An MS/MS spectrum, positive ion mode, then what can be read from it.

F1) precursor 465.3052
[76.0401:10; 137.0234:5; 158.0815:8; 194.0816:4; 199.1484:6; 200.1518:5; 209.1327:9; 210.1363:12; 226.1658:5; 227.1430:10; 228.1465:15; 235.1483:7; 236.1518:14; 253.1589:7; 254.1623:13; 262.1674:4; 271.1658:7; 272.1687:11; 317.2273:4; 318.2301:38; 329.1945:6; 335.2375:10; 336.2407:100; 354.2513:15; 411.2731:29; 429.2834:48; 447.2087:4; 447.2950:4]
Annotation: Composition C26H42NO6+; not identified further. What was isolated is the M+1 isotope of that ion. Retention time: 5.3 min.

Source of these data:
Source: Alteromonas
MS platform: Q Exactive
Preparation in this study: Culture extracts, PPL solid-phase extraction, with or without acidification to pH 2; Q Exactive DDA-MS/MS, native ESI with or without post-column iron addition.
Medium: iron-supplemented medium
Extract: PPL SPE, acidified to pH 2
Genotype: wild type
Dataset: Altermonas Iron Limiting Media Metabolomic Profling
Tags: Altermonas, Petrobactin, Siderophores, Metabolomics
